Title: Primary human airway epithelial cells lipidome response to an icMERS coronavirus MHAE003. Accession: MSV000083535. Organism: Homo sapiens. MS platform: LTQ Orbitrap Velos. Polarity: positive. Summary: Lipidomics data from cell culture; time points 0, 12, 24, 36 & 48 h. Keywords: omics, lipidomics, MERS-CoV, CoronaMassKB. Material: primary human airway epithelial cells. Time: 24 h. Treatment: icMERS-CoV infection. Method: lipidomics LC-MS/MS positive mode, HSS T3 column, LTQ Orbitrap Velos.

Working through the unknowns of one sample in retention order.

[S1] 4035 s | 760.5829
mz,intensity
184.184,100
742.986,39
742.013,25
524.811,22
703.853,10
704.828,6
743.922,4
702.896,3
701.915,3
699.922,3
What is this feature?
Ion formula probably C42H83NO8P+. Some main peaks are unassigned, so the spectrum may be mixed.

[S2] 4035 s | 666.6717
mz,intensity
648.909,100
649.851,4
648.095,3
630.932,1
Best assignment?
Ion formula C43H88NO3+; adduct and structure open. A better scan would help confirm this. Some main peaks are unassigned, so the spectrum may be mixed.

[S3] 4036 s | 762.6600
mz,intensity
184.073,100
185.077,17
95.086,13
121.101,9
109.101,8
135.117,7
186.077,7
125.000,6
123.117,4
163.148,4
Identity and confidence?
Small ions: 135.117 C10H15+, 121.101 C9H13+, 109.101 C8H13+, 95.086 C7H11+. No formula scored well. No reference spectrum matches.

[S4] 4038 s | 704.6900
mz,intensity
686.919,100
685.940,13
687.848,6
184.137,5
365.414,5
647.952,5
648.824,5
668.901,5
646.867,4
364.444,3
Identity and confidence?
Ion formula probably C46H90NO3+. This ion alone may not settle the call.

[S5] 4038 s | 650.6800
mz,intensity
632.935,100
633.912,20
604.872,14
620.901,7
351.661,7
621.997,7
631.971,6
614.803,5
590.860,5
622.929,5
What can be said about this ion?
Ion formula probably C43H88NO2+. A better scan would help confirm this.

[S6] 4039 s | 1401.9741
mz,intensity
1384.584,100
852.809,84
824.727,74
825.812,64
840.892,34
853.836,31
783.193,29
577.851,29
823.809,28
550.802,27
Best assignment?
Ion formula probably C77H143O17P2+. This ion alone may not settle the call. Some main peaks are unassigned, so the spectrum may be mixed.

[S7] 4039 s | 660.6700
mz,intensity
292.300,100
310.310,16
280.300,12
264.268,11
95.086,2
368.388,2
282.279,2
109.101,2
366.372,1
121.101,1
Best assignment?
Probably Cer 44:1;O2, C44H87NO3, as [M+H-H2O]+. Confidence 0.81.
Peak formulas, by exact mass: 264.268 C18H34N+ | 280.300 C19H38N+ | 292.300 C20H38N+ | 310.310 C20H40NO+

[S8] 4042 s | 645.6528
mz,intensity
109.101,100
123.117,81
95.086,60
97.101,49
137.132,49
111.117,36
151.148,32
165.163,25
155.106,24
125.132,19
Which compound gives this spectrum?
Ion formula probably C44H85O2+. Confidence 0.64.
Peak formulas, by exact mass: 95.086 C7H11+ | 97.101 C7H13+ | 109.101 C8H13+ | 111.117 C8H15+ | 123.117 C9H15+ | 125.132 C9H17+ | 137.132 C10H17+ | 151.148 C11H19+ | 155.106 C9H15O2+ | 165.163 C12H21+

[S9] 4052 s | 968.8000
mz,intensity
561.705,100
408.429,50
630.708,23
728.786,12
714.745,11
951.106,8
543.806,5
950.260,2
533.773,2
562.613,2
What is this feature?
Ion formula probably C57H111NO8P+. A better scan would help confirm this.

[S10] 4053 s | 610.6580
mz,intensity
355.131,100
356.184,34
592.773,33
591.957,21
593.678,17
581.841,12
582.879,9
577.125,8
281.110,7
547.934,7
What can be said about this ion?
Likely siloxane background ion. A better scan would help confirm this. Confidence 0.93.

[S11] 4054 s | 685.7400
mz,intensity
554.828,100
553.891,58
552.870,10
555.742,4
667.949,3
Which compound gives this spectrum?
Likely inorganic or metal-containing ion. A better scan would help confirm this. Confidence 0.66.

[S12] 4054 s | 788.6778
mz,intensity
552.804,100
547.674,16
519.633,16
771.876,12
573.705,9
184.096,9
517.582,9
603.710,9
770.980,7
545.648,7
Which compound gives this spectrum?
Ion formula probably C49H90NO6+. A better scan would help confirm this. Some main peaks are unassigned, so the spectrum may be mixed.

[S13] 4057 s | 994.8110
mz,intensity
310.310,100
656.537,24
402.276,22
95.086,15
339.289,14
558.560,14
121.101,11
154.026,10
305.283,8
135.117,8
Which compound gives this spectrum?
Likely formula C59H112NO8P ([M+H]+, ion C59H113NO8P+). Confidence 0.77.
Peak formulas, by exact mass: 95.086 C7H11+ | 121.101 C9H13+ | 135.117 C10H15+ | 154.026 C3H9NO4P+ | 305.283 C21H37O+ | 310.310 C20H40NO+ | 339.289 C21H39O3+ | 558.560 C38H72NO+ | 656.537 C38H75NO5P+
Candidates for C59H112NO8P [M+H]+, with the chance of each: 0.30 CCCCCCC=CCCCCCCCCCC(=O)OC(COC=CCCCCCCC=CCCCCCCCC)COP(=O)(O)OCCNC(=O)CCCCCCCCCCCCCCCCC | 0.70 other

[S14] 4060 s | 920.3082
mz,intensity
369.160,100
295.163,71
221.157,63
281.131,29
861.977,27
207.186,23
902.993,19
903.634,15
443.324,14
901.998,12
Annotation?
Ion formula probably C39H54NO24+. A better scan would help confirm this.

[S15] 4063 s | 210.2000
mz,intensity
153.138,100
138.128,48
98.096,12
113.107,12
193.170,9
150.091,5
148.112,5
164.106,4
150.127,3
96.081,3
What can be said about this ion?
No formula scored well. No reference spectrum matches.

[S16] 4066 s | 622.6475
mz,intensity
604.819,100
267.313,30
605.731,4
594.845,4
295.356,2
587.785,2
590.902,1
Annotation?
Ion formula probably C41H84NO2+. A better scan would help confirm this. Some main peaks are unassigned, so the spectrum may be mixed.

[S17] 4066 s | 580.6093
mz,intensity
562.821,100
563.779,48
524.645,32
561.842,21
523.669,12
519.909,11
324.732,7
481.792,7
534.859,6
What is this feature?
Likely inorganic or metal-containing ion. A better scan would help confirm this. Confidence 0.78.

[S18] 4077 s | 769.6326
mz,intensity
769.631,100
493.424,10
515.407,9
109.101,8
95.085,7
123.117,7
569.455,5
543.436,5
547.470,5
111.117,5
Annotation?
Small ions: 123.117 C9H15+, 111.117 C8H15+, 109.101 C8H13+, 95.085 C7H11+. No formula scored well. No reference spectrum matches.

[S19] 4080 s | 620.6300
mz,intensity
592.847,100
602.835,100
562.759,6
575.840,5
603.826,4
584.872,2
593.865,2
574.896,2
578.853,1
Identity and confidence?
Likely inorganic or metal-containing ion. Confidence 0.80.

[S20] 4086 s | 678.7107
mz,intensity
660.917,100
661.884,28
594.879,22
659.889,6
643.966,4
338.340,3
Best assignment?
Ion formula probably C45H92NO2+.

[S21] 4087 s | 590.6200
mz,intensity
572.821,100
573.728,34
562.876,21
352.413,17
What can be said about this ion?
Ion formula probably C40H80NO+. A better scan would help confirm this.

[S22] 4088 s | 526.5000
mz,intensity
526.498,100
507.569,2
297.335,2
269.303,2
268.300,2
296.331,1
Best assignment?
Likely inorganic or metal-containing ion. A better scan would help confirm this. Confidence 0.76.

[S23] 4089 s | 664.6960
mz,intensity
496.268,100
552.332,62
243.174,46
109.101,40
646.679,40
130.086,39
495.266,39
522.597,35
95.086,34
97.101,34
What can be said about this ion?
Ion formula probably C44H90NO2+. A better scan would help confirm this. Confidence 0.79.
Peak formulas, by exact mass: 95.086 C7H11+ | 97.101 C7H13+ | 109.101 C8H13+ | 130.086 C6H12NO2+ | 522.597 C36H76N+

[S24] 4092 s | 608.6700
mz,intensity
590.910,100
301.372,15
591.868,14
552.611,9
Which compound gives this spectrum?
Ion formula probably C41H86NO+.

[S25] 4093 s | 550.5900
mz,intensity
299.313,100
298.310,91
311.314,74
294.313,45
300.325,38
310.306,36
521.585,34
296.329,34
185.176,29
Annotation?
Ion formula probably C37H76NO+. A better scan would help confirm this.

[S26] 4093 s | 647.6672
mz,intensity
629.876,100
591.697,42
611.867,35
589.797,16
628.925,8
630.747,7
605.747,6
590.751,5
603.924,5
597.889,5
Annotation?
Ion formula probably C44H87O2+. A better scan would help confirm this.

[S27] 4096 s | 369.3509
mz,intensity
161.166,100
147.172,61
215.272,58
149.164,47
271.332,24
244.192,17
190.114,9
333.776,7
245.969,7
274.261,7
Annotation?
Ion formula C27H45+; adduct and structure open. A better scan would help confirm this. Some main peaks are unassigned, so the spectrum may be mixed.

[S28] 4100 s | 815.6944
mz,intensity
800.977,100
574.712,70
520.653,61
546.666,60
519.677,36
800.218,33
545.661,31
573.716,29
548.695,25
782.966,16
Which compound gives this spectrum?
Ion formula C47H96N2O6P+; adduct and structure open. A better scan would help confirm this.

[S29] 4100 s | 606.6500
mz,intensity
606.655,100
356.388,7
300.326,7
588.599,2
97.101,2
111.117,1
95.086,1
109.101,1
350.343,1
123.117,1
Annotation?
Small ions: 123.117 C9H15+, 111.117 C8H15+, 109.101 C8H13+, 97.101 C7H13+, 95.086 C7H11+. No formula scored well. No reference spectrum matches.

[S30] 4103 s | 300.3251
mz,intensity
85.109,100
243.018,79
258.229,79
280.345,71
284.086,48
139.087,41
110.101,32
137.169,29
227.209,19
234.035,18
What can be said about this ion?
Ion formula probably C19H42NO+. A better scan would help confirm this. Some main peaks are unassigned, so the spectrum may be mixed.
